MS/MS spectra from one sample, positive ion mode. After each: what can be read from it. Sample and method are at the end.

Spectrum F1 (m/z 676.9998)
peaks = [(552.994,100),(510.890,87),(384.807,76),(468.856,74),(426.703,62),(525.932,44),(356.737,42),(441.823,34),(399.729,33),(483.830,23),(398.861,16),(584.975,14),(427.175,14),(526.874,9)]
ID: Likely inorganic or metal-containing ion. Eluted at 16.5 min.

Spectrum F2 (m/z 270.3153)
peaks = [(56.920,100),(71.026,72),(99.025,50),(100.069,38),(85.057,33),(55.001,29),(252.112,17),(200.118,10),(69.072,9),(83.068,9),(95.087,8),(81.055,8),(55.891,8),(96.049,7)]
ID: Tentative composition C18H40N+. Some main peaks are unassigned, so the spectrum may be mixed. Eluted at 16.4 min.

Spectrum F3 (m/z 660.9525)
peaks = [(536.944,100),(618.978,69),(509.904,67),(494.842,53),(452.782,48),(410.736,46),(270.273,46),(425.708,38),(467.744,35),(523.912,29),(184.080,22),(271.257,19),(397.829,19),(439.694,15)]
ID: Likely inorganic or metal-containing ion. Eluted at 16.5 min.

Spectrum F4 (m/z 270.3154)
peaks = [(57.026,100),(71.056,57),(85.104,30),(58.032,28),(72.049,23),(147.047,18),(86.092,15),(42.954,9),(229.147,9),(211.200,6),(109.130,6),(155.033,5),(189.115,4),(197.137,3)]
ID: Tentative composition C18H40N+. Some main peaks are unassigned, so the spectrum may be mixed. Eluted at 16.5 min.

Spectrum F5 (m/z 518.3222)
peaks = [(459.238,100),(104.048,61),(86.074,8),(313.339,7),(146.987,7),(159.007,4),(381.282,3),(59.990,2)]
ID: The ion is C24H50NNaO7P+. Eluted at 16.4 min.

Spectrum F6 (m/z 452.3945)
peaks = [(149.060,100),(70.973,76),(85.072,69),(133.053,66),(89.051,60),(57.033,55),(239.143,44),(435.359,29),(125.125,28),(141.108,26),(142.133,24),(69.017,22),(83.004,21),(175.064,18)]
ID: No confident match or formula. Eluted at 16.4 min.

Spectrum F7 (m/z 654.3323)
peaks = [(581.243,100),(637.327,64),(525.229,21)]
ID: Tentative composition C33H54NO8P2+. This scan alone may not settle the call. Eluted at 16.5 min.
Peak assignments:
- 637.327 C33H53NO7P2+•
- 581.243 C29H43O8P2+ (C4H11N lost)
- 525.229 C30H39O4P2+ (C3H15NO4 lost)

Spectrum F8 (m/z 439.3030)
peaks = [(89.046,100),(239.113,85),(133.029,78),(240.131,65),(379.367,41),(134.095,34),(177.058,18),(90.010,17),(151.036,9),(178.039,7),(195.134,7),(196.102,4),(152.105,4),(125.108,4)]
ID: The ion is C23H44NaO6+. This scan alone may not settle the call. Eluted at 16.4 min.

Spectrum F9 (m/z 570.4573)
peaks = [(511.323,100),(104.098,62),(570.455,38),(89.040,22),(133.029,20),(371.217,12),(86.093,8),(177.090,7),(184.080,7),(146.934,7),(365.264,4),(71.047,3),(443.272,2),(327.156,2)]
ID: The ion is C29H64NO9+. This scan alone may not settle the call. Some main peaks are unassigned, so the spectrum may be mixed. Eluted at 16.4 min.

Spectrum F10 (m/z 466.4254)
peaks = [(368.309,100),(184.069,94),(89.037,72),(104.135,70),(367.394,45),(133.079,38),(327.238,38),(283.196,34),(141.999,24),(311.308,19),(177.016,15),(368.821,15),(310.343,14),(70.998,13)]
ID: The ion is C29H56NO3+. This scan alone may not settle the call. Some main peaks are unassigned, so the spectrum may be mixed. Eluted at 16.4 min.

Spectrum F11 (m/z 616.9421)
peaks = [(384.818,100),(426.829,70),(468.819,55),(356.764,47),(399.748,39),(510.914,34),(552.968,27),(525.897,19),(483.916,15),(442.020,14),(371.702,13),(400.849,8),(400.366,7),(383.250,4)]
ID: Likely inorganic or metal-containing ion. Eluted at 16.4 min.

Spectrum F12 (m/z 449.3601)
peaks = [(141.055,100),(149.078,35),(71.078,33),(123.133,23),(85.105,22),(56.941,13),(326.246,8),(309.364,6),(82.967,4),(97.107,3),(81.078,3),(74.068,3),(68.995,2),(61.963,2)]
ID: Tentative composition C26H50NaO4+. Another ion of the same compound would help confirm this. Some main peaks are unassigned, so the spectrum may be mixed. Eluted at 16.5 min.

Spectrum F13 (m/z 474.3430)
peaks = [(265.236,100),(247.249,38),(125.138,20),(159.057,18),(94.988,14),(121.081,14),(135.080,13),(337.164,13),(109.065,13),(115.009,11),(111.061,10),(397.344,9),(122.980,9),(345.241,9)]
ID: No annotation. Eluted at 16.5 min.

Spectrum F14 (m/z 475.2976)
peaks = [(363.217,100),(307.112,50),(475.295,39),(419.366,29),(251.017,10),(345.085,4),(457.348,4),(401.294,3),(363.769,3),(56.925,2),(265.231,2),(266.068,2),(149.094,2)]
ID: The ion is C28H44O4P+. This scan alone may not settle the call. Some main peaks are unassigned, so the spectrum may be mixed. Eluted at 16.5 min.

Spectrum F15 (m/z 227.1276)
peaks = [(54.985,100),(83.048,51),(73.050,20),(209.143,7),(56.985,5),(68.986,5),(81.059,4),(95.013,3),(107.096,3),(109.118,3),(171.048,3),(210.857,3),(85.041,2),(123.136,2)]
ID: The ion is C12H19O4+. This scan alone may not settle the call. Eluted at 16.4 min.

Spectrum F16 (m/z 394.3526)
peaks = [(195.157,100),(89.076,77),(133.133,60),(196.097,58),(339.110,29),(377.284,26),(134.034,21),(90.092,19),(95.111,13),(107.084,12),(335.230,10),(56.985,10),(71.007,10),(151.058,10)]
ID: The ion is C21H48NO5+. This scan alone may not settle the call. Some main peaks are unassigned, so the spectrum may be mixed. Eluted at 16.5 min.

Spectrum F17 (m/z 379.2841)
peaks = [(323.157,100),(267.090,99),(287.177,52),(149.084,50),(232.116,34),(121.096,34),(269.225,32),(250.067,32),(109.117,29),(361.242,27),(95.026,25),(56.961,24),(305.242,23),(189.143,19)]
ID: Tentative composition C23H39O4+. Some main peaks are unassigned, so the spectrum may be mixed. Eluted at 16.4 min.

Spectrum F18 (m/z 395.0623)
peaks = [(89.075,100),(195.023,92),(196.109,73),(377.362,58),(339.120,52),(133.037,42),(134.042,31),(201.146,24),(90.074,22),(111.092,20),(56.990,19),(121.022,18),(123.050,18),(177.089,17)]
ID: Unassigned. Eluted at 16.4 min.

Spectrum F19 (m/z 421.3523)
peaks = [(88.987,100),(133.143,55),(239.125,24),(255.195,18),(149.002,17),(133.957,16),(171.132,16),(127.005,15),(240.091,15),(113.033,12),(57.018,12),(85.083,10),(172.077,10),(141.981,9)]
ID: The ion is C23H49O6+. This scan alone may not settle the call. Some main peaks are unassigned, so the spectrum may be mixed. Eluted at 16.4 min.

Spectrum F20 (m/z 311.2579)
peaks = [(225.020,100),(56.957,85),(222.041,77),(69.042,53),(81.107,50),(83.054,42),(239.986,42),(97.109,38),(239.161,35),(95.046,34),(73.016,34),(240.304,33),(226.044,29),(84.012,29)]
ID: The ion is C19H35O3+. This scan alone may not settle the call. Some main peaks are unassigned, so the spectrum may be mixed. Eluted at 16.4 min.

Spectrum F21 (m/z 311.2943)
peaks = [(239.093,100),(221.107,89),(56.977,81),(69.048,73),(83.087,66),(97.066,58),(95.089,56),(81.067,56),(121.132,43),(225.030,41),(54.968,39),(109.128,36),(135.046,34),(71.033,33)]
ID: Tentative composition C20H39O2+. This spectrum alone may not be enough to confirm it. Some main peaks are unassigned, so the spectrum may be mixed. Eluted at 16.4 min.

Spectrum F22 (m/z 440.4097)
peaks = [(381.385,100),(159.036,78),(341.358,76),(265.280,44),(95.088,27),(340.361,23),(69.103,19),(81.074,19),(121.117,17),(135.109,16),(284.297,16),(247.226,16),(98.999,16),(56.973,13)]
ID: Tentative composition C27H54NO3+. Some main peaks are unassigned, so the spectrum may be mixed. Eluted at 16.4 min.

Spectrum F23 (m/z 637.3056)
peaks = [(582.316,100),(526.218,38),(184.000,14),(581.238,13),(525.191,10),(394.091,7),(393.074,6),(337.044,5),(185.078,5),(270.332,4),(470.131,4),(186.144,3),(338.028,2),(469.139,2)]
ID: Tentative composition C37H43FN2NaO5+. This scan alone may not settle the call. Some main peaks are unassigned, so the spectrum may be mixed. Eluted at 16.5 min.

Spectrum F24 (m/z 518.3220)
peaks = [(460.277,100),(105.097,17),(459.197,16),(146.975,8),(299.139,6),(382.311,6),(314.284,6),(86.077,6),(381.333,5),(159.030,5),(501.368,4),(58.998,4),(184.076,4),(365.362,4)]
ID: A weak lead: LPC 16:0, C24H50NO7P, [M+Na]+. This scan alone may not settle the call. Eluted at 16.5 min.
Peak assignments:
- 460.277 C21H44NNaO6P+ (C3H6O lost)
- 381.333 C22H46NaO3+ (C2H4NO4P lost)
- 314.284 C22H36N+

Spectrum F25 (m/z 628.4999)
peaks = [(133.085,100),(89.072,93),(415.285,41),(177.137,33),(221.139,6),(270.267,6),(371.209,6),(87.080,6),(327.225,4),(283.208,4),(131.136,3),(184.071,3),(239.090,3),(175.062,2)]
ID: Tentatively CCCCCCCCCCCCCCOCCOCCOCCOCCOCCOCCOCCOCCOCCO or a related isomer (C32H66O10, [M+NH4]+). Some main peaks are unassigned, so the spectrum may be mixed. Eluted at 16.5 min.

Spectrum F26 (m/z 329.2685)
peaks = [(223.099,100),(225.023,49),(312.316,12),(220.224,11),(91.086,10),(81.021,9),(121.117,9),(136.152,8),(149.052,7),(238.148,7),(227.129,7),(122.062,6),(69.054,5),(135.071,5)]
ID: The ion is C19H37O4+. This scan alone may not settle the call. Some main peaks are unassigned, so the spectrum may be mixed. Eluted at 16.4 min.

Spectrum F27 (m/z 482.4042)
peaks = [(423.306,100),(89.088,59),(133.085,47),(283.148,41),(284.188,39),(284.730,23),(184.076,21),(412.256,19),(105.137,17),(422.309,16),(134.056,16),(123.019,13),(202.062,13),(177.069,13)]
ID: Tentative composition C25H56NO7+. This scan alone may not settle the call. Some main peaks are unassigned, so the spectrum may be mixed. Eluted at 16.4 min.

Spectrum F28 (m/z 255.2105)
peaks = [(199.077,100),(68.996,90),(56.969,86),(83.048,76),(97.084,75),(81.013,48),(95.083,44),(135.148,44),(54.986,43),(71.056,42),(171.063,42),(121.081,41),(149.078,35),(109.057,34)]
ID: No annotation. Eluted at 16.5 min.

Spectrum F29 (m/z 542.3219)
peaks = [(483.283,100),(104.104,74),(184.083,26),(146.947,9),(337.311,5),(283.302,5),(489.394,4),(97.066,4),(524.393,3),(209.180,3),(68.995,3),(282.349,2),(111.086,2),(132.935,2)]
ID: Tentative composition C26H50NNaO7P+. Eluted at 16.4 min.

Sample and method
Sample origin: Homo sapiens
Instrument: Orbitrap Eclipse
Preparation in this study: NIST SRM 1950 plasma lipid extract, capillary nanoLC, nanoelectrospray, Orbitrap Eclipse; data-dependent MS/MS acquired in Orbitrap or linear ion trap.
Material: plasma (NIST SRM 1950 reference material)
Method: MS/MS in quadrupole linear ion trap
Data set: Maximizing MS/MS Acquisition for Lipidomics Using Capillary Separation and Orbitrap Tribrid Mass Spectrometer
